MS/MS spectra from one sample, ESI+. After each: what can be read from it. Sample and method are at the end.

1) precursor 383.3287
383.332 15
381.306 13
381.224 19
366.318 45
365.316 100 = C22H41N2O2+ loss of H2O
365.278 11
348.284 14
348.219 12
125.097 11 = C8H13O+
95.085 12 = C7H11+
Annotation?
Ion formula probably C22H43N2O3+. This scan alone may not settle the call. tR 4.2 min.

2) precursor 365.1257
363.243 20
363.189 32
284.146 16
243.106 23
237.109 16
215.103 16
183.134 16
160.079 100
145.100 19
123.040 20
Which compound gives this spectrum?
No confident formula. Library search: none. tR 4.2 min.

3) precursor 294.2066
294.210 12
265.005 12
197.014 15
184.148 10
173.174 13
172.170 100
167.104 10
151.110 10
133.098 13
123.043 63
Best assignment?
Likely formula C17H27NO3 ([M+H]+, ion C17H28NO3+). tR 4.8 min.

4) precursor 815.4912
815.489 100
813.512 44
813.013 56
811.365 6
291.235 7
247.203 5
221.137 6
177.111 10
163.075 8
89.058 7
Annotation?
No confident formula. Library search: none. tR 6.0 min.

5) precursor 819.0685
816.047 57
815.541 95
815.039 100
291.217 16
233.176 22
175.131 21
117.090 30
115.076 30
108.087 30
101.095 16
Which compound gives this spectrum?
By mass alone: 115.076 C6H11O2+. No confident formula. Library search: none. tR 9.0 min.

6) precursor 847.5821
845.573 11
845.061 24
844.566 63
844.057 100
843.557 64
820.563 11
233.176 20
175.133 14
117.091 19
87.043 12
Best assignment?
By mass alone: 117.091 C6H13O2+. No confident formula. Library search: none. tR 9.2 min.

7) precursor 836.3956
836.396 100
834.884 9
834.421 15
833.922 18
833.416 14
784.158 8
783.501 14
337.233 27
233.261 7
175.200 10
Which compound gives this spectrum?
No confident formula. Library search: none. tR 9.6 min.

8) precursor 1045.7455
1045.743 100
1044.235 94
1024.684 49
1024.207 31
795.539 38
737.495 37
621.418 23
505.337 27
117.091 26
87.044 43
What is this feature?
By mass alone: 117.091 C6H13O2+, 87.044 C4H7O2+. No confident formula. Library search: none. tR 10.5 min.

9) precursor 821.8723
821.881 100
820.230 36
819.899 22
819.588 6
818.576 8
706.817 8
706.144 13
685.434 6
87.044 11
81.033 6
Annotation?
By mass alone: 87.044 C4H7O2+, 81.033 C5H5O+. No confident formula. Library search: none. tR 10.6 min.

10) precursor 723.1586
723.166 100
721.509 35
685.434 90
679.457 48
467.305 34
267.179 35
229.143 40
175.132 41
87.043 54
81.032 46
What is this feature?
No confident formula. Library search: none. tR 10.7 min.

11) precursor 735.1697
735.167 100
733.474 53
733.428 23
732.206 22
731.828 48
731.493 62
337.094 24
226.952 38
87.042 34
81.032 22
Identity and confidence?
No confident formula. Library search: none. tR 10.9 min.

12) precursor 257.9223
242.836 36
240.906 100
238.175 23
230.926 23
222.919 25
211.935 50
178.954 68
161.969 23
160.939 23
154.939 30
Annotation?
Reads as inorganic or metal-containing ion. tR 11.4 min.

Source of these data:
Sample origin: Homo sapiens
MS platform: maXis
Material: feces
Project: Danone fermentation study
Tags: fecal, fermentation, fermented foods
